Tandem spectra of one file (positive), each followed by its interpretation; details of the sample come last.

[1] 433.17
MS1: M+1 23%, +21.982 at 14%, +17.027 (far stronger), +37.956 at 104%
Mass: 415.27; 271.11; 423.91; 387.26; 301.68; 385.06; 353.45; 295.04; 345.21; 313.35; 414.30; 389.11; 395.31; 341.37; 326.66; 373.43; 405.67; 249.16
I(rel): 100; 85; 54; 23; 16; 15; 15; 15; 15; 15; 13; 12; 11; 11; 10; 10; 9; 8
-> Best ion formula, uncertain: C19H29O11+. Another ion of the same compound would help confirm this. RT 2038 s. Energy setting: 35.

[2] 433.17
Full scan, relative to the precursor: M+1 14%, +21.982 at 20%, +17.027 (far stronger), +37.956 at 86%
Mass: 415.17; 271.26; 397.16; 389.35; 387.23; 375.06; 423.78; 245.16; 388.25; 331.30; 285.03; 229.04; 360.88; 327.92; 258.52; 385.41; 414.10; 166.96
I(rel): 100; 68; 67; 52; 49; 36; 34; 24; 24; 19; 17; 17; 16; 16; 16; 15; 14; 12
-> Best ion formula, uncertain: C19H29O11+. Another ion of the same compound would help confirm this. RT 2040 s. Energy setting: 35.

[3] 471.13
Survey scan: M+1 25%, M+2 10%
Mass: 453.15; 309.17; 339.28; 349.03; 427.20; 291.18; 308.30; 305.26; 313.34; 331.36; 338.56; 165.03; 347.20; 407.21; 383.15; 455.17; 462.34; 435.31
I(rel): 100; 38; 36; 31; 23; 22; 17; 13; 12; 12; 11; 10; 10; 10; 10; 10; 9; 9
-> Ion formula C19H28KO11+; adduct and structure open. Another ion of the same compound would help confirm this. RT 2040 s. Energy setting: 35.

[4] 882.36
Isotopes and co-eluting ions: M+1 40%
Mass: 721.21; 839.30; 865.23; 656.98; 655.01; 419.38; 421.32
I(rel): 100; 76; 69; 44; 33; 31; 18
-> Ion formula C38H60NO22+; adduct and structure open. Another ion of the same compound would help confirm this. RT 2041 s. Energy setting: 35.

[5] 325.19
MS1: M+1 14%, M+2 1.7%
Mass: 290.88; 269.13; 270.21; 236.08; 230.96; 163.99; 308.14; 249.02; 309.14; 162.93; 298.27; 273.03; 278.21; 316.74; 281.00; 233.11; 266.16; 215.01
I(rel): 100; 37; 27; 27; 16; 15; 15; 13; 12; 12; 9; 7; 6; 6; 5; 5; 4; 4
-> Best ion formula, uncertain: C18H29O3S+. This spectrum alone may not be enough to confirm it. RT 2042 s. Energy setting: 35.

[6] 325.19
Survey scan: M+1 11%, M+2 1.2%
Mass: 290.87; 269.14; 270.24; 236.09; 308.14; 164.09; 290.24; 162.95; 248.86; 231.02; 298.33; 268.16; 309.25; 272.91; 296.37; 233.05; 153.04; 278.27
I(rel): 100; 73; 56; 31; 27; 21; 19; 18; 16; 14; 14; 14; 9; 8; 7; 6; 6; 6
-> Best ion formula, uncertain: C18H29O3S+. This spectrum alone may not be enough to confirm it. RT 2044 s. Energy setting: 35.

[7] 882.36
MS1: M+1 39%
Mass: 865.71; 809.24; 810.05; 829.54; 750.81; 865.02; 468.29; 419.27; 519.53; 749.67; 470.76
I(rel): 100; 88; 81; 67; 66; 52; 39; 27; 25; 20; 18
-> Ion formula C38H60NO22+; adduct and structure open. Another ion of the same compound would help confirm this. RT 2045 s. Energy setting: 35.

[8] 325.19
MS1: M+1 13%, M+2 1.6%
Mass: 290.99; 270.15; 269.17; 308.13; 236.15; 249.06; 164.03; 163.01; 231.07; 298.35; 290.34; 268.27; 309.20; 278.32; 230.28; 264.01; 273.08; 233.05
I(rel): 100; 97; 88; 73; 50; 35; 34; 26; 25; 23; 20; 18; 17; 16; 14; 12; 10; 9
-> Best ion formula, uncertain: C18H29O3S+. This spectrum alone may not be enough to confirm it. RT 2046 s. Energy setting: 35.

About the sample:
Listed for the study as a whole: Petroselinum crispum, blank sample
Acquired on: LTQ-FT (Thermo Fisher Scientific)
Run details: cultivar: Paramount; treatment: greenhouse grown, 15N labeled; tissue: shoot; organism: Petroselinum crispum
Title: LC-MS analysis of parsley
